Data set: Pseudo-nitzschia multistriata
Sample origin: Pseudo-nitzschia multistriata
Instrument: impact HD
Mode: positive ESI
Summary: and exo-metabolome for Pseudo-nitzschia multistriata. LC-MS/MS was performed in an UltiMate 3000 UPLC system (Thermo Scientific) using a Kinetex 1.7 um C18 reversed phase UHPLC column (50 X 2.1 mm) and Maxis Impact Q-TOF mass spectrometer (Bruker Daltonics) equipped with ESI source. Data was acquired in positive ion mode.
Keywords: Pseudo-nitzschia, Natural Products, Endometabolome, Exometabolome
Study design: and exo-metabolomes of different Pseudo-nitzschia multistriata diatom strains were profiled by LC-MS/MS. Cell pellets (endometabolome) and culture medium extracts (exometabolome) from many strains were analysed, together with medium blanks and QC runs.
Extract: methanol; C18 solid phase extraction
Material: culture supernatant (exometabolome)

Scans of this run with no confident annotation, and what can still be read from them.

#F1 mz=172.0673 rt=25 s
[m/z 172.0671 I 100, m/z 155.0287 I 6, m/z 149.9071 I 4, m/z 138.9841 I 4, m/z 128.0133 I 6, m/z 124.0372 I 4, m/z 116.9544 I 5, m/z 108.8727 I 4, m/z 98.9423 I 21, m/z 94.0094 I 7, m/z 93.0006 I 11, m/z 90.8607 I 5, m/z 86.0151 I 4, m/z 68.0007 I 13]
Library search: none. No formula scored well.

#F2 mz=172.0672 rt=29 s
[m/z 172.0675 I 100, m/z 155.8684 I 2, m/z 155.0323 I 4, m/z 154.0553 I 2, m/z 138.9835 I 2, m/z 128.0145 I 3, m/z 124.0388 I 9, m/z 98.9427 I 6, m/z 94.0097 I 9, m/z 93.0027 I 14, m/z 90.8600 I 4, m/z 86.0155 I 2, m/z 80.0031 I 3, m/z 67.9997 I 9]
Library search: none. No formula scored well. Neutral losses: H2O to 154.0553.

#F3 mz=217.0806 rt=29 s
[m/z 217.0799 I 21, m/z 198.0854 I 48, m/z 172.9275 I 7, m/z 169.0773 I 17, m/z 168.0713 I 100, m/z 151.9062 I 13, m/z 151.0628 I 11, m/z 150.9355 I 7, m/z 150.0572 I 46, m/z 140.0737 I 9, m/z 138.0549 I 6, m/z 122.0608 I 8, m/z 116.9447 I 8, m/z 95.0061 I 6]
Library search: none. No formula scored well. Fragments with one fitting formula: 138.0549 C7H8NO2+.

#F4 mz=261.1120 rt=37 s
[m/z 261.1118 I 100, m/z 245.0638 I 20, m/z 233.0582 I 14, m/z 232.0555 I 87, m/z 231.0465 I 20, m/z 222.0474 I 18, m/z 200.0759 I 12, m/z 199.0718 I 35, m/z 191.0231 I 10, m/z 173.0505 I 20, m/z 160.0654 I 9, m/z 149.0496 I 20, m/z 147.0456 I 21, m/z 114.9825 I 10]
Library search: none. No formula scored well.

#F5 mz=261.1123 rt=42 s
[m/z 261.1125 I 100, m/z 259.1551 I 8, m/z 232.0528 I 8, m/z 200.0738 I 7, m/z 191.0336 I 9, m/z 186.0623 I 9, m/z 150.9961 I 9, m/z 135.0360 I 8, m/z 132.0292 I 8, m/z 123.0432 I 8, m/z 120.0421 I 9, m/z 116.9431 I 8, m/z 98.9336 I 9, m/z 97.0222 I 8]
Ion formula probably C15H17O4+.

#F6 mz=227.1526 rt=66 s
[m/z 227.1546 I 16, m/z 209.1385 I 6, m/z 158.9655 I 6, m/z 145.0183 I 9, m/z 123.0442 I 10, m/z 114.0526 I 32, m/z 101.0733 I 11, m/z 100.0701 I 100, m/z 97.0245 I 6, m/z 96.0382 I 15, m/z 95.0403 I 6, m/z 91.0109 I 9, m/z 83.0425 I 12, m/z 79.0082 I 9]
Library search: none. No formula scored well.

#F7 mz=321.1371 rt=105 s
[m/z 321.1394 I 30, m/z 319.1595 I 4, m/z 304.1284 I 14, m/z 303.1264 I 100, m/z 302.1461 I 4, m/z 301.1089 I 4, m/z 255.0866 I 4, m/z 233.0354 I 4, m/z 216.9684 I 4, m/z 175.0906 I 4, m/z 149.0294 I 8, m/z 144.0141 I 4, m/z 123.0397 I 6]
Ion formula probably C15H18FN4O3+. A better scan would help confirm this.

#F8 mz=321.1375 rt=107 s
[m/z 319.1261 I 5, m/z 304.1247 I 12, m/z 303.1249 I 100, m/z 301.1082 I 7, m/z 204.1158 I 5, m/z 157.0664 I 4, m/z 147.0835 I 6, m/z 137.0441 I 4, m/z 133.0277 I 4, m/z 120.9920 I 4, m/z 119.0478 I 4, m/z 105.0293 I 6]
Ion formula probably C15H18FN4O3+. A better scan would help confirm this. Confidence 0.61.
Ranked candidates for C15H17FN4O3 [M+H]+: enoxacin, CCn1cc(C(=O)O)c(=O)c2cc(F)c(N3CCNCC3)nc21 (12%) | not listed (88%)

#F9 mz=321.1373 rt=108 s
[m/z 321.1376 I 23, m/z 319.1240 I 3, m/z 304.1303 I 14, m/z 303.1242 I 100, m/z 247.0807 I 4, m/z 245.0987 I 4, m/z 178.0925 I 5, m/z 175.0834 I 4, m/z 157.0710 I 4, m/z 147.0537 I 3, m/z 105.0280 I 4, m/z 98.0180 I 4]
Ion formula probably C15H18FN4O3+. A better scan would help confirm this. Confidence 0.59.
Ranked candidates for C15H17FN4O3 [M+H]+: enoxacin, CCn1cc(C(=O)O)c(=O)c2cc(F)c(N3CCNCC3)nc21 (12%) | not listed (88%)

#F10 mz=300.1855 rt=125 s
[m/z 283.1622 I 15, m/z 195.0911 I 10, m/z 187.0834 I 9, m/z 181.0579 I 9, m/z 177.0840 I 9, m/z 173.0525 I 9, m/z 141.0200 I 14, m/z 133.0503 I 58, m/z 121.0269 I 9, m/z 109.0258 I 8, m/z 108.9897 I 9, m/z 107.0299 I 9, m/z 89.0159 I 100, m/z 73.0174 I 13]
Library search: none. No formula scored well.

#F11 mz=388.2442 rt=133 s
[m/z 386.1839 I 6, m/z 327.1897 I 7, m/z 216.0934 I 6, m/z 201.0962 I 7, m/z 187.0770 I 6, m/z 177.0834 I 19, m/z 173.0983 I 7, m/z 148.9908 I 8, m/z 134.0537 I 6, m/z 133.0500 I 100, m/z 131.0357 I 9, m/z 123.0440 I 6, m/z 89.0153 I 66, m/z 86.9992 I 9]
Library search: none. No formula scored well. Fragments with one fitting formula: 123.0440 C7H7O2+.

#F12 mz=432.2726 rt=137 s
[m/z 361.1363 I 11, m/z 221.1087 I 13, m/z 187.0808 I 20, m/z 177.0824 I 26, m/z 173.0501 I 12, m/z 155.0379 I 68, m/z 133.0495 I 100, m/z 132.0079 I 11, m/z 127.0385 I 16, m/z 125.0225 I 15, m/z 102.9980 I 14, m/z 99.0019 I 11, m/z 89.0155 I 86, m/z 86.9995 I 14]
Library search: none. No formula scored well. Fragments with one fitting formula: 127.0385 C6H7O3+.

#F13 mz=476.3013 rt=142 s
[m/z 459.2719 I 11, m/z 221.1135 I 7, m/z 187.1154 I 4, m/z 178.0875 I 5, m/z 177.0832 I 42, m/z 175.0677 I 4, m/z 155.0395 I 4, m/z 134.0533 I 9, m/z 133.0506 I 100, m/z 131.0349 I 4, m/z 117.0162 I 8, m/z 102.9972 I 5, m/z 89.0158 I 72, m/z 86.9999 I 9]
Ion formula probably C27H42NO6+. A better scan would help confirm this.

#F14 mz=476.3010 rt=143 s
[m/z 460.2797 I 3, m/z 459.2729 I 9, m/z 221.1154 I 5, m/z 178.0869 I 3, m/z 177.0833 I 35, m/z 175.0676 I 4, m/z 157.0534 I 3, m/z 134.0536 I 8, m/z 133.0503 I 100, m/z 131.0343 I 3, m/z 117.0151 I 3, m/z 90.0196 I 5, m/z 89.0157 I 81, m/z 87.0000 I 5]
Ion formula probably C27H42NO6+. A better scan would help confirm this.

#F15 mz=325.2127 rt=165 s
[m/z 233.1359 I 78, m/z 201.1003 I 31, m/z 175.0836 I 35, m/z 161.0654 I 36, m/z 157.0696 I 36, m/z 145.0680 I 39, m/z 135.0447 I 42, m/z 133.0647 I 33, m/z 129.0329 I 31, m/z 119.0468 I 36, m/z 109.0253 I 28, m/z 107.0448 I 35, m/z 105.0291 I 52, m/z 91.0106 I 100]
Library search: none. No formula scored well.

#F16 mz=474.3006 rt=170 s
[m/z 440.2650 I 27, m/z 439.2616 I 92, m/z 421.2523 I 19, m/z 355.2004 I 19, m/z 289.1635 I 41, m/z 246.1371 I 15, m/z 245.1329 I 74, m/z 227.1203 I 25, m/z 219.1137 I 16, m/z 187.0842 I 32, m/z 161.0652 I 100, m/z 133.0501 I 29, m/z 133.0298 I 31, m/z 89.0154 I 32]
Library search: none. No formula scored well. Neutral losses: H2O + NH3 to 439.2616.

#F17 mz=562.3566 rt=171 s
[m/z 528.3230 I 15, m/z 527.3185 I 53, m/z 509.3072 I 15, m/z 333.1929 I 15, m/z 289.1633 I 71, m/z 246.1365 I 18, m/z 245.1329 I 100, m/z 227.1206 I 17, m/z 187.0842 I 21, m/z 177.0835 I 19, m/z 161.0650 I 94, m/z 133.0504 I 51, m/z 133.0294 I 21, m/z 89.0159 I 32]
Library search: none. No formula scored well. Neutral losses: H2O + NH3 to 527.3185.

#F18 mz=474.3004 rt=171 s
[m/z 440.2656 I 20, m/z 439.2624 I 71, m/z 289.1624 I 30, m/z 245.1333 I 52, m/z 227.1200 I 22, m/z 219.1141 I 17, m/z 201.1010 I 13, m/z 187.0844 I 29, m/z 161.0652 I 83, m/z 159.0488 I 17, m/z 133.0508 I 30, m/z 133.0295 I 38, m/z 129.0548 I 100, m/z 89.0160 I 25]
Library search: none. No formula scored well. Neutral losses: H2O + NH3 to 439.2624. Fragments with one fitting formula: 129.0548 C6H9O3+.

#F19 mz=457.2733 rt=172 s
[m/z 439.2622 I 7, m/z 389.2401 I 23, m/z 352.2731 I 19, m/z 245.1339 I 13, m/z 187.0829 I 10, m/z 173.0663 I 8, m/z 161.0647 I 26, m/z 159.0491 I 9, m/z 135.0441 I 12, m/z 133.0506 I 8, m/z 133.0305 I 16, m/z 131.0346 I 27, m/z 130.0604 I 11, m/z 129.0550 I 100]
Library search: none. No formula scored well. Fragments with one fitting formula: 129.0550 C6H9O3+.

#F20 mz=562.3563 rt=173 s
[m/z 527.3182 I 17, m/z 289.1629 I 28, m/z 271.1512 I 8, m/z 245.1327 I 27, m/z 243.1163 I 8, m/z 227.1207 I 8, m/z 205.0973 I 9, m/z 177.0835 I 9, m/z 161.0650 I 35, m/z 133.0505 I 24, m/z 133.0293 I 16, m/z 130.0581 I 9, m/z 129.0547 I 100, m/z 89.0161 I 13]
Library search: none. No formula scored well. Neutral losses: H2O + NH3 to 527.3182. Fragments with one fitting formula: 129.0547 C6H9O3+.

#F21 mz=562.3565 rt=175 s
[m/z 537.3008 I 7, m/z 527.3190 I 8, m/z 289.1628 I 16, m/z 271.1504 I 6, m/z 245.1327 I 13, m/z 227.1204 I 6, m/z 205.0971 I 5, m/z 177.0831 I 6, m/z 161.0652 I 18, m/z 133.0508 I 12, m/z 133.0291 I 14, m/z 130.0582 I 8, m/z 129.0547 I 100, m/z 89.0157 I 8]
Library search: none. No formula scored well. Fragments with one fitting formula: 129.0547 C6H9O3+.

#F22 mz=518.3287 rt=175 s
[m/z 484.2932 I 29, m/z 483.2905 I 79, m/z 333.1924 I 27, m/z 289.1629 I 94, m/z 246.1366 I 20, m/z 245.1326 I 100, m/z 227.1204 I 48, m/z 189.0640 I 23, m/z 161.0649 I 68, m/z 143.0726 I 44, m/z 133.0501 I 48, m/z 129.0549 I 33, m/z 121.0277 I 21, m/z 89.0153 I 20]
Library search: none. No formula scored well. Neutral losses: H2O + NH3 to 483.2905. Fragments with one fitting formula: 129.0549 C6H9O3+.

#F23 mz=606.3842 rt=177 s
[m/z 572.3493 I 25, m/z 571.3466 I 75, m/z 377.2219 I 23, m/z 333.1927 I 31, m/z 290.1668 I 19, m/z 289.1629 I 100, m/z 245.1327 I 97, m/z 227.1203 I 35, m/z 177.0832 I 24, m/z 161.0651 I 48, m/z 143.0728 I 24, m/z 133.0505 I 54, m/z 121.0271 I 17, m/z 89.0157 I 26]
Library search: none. No formula scored well. Neutral losses: H2O + NH3 to 571.3466.

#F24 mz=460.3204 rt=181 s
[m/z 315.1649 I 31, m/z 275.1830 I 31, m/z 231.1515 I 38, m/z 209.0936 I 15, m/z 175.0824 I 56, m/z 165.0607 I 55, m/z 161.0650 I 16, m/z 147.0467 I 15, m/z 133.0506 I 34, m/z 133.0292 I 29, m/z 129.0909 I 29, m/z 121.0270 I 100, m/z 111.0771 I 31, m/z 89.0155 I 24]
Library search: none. No formula scored well. Fragments with one fitting formula: 129.0909 C7H13O2+.

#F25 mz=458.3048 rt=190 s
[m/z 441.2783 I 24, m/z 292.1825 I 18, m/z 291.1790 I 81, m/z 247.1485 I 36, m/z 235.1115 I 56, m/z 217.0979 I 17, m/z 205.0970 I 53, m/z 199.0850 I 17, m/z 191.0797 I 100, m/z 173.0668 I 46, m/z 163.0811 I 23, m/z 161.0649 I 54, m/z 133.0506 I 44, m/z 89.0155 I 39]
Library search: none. No formula scored well. Neutral losses: NH3 to 441.2783.

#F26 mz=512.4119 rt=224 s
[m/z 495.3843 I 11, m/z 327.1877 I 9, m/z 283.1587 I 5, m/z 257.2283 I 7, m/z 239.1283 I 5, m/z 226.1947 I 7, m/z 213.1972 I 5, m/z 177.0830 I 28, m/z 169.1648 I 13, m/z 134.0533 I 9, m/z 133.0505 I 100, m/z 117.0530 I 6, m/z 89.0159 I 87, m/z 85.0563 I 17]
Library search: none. No formula scored well. Neutral losses: NH3 to 495.3843.

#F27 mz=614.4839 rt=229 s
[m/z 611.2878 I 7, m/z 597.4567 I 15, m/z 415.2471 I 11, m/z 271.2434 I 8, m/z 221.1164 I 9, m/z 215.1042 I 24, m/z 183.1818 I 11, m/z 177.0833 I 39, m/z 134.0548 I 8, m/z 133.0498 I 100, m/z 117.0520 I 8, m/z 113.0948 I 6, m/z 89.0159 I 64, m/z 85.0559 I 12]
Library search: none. No formula scored well. Neutral losses: NH3 to 597.4567.

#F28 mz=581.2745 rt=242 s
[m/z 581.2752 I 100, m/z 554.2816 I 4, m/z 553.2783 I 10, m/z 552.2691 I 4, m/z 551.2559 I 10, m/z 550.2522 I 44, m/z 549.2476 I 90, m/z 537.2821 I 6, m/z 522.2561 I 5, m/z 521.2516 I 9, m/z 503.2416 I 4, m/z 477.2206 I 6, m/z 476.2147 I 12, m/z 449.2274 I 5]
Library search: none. Ranked ion formulas (unconfirmed): C35H35F2N4O2+ 0.08. Neutral losses: CO to 553.2783, CH4O to 549.2476.

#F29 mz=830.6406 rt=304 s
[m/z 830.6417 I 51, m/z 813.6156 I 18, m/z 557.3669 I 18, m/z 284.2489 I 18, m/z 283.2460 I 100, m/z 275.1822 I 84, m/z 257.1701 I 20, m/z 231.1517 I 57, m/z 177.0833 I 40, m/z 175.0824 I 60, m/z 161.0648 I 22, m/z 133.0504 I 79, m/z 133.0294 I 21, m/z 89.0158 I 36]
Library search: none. No formula scored well.
